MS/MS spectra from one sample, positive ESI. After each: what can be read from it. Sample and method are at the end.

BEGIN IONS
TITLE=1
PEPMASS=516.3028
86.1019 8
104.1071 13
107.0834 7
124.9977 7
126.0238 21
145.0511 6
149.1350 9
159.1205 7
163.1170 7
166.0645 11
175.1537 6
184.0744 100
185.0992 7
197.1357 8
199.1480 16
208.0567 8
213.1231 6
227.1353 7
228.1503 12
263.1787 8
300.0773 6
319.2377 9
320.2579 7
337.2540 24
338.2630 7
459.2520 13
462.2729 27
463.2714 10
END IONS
Fragments with one fitting formula: 104.1071 C5H14NO+. Retention time: 423 s.

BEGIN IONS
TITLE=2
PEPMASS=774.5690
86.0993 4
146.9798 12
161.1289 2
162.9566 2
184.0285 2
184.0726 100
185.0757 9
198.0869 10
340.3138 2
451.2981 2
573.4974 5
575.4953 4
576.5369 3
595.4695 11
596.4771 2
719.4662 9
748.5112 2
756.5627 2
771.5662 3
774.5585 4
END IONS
Likely formula C42H80NO9P ([M+H]+, ion C42H81NO9P+). Likely class: Glycerophospholipids. Retention time: 517 s.
Assigned peaks: 146.9798 C3HNO6+•; 184.0726 C5H15NO4P+; 198.0869 C6H17NO4P+; 774.5585 C42H81NO9P+ (precursor)

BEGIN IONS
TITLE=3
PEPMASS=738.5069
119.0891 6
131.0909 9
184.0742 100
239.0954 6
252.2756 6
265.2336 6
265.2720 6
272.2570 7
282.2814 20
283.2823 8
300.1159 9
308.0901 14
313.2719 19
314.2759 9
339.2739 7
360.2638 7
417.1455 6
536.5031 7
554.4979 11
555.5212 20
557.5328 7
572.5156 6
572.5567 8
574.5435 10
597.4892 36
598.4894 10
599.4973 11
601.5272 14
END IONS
Tentative composition C41H73NO8P+. Retention time: 593 s.
Assigned peaks: 272.2570 C16H34NO2+; 313.2719 C19H37O3+; 360.2638 C19H39NO3P+; 536.5031 C34H66NO3+; 597.4892 C39H65O4+ (C2H8NO4P lost)

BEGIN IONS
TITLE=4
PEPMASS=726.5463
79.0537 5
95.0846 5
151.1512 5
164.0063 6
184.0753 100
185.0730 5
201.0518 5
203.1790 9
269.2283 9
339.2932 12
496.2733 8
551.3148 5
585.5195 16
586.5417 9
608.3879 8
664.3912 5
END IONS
Tentative composition C41H77NO7P+. Retention time: 594 s.
Assigned peaks: 79.0537 C6H7+; 95.0846 C7H11+; 184.0753 C12H10NO+; 201.0518 C5H14O6P+; 203.1790 C15H23+; 339.2932 C24H37N+•; 585.5195 C39H69O3+ (C2H8NO4P lost)

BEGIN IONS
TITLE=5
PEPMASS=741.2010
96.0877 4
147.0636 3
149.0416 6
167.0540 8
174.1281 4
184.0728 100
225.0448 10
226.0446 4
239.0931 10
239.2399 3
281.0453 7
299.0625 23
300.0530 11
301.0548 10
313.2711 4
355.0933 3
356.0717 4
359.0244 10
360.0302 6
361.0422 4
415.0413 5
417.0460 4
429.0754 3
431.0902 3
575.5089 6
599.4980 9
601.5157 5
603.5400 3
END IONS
Reads as siloxane background ion. Retention time: 610 s.

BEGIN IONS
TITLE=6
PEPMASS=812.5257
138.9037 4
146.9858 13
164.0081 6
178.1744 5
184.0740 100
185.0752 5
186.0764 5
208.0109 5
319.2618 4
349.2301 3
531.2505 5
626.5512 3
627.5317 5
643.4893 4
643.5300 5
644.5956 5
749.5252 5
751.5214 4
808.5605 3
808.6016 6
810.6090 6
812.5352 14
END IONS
Tentative composition C45H76NNaO8P+. This ion alone may not settle the call. Retention time: 661 s.
Assigned peaks: 164.0081 C2H8NNaO4P+

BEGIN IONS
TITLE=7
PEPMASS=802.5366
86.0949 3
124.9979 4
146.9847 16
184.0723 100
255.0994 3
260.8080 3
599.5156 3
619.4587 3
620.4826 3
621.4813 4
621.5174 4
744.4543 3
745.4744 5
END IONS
Tentative composition C44H78NNaO8P+. This ion alone may not settle the call. Retention time: 665 s.
Assigned peaks: 146.9847 C4H4O4P+; 745.4744 C41H71NaO8P+ (C3H7N lost)

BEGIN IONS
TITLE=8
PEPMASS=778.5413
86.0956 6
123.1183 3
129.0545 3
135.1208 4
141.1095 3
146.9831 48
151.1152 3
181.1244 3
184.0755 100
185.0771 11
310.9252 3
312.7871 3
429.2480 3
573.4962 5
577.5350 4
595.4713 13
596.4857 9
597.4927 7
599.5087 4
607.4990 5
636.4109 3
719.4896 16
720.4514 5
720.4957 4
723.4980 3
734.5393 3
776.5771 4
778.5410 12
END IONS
Likely formula C44H76NO8P ([M+H]+, ion C44H77NO8P+). Likely class: Glycerophospholipids. Retention time: 667 s.
Assigned peaks: 86.0956 C5H12N+; 146.9831 C4H4O4P+; 184.0755 C12H10NO+; 573.4962 C34H70O4P+; 719.4896 C41H70NO7P+•; 778.5410 C44H77NO8P+ (precursor)

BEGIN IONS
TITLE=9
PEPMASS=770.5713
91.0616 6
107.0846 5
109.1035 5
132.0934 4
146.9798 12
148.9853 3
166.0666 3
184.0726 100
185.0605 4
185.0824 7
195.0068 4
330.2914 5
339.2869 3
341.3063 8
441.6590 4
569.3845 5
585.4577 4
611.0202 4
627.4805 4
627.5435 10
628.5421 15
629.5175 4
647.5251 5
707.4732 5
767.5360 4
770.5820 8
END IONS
Likely formula C43H80NO8P ([M+H]+, ion C43H81NO8P+). Retention time: 676 s.
Assigned peaks: 107.0846 C8H11+; 184.0726 C5H15NO4P+; 627.5435 C38H76O4P+ (C5H5NO4 lost); 628.5421 C37H75NO4P+ (C6H6O4 lost)

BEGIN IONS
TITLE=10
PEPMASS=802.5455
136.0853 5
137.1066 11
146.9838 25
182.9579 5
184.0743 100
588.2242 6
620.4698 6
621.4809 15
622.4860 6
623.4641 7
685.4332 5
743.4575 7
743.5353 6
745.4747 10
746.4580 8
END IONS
Likely formula C46H76NO8P ([M+H]+, ion C46H77NO8P+). Retention time: 703 s.
Assigned peaks: 146.9838 C4H4O4P+; 184.0743 C12H10NO+; 685.4332 C44H62O4P+ (C2H15NO4 lost); 743.4575 C43H68O8P+ (C3H9N lost); 743.5353 C45H76O6P+ (CHNO2 lost); 745.4747 C43H70O8P+ (C3H7N lost)

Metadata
Organism or sample type: Mus musculus
Mass spectrometer: maXis
Method: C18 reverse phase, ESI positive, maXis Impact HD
Treatment: gavage of Taurocholic acid
Material: gall bladder
Extract: methanol-water (7:3)
Health: healthy
Background: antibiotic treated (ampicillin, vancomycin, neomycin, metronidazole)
Title: Antibiotic Mice All Tissue
